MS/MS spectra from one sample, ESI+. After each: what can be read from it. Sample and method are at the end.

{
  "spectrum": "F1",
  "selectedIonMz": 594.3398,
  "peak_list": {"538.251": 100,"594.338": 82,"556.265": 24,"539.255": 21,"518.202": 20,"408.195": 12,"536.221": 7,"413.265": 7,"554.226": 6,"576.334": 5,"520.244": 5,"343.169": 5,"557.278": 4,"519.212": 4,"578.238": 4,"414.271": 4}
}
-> The ion is C33H49NNaO7+. This ion alone may not settle the call. Some main peaks are unassigned, so the spectrum may be mixed. Elutes at 5.5 min.

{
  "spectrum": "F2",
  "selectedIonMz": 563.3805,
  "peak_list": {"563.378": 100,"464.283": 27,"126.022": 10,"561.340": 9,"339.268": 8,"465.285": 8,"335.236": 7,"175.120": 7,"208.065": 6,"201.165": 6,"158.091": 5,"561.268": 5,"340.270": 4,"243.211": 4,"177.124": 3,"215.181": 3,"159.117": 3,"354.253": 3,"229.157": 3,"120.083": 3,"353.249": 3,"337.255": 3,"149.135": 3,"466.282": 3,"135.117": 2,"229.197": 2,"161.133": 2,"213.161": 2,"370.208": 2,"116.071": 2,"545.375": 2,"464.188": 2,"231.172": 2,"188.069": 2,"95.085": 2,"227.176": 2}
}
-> Low-mass fragments fit 161.133 C12H17+, 159.117 C12H15+, 135.117 C10H15+, 95.085 C7H11+. Elutes at 4.6 min.

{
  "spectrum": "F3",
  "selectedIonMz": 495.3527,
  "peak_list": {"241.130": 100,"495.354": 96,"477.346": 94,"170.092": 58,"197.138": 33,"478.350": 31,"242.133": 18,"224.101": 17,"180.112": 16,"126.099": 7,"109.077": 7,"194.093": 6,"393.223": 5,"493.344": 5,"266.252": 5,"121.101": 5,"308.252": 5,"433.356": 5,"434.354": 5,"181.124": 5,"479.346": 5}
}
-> C26H47N4O5+; most likely C26H46N4O5 as [M+H]+. No structure assigned. Elutes at 5.2 min.

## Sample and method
Organism or sample type: Acinonyx jubatus
Mass spectrometer: maXis
Method: C18 positive ESI maXis
Health: healthy
Material: feces
Time: revert
Dataset: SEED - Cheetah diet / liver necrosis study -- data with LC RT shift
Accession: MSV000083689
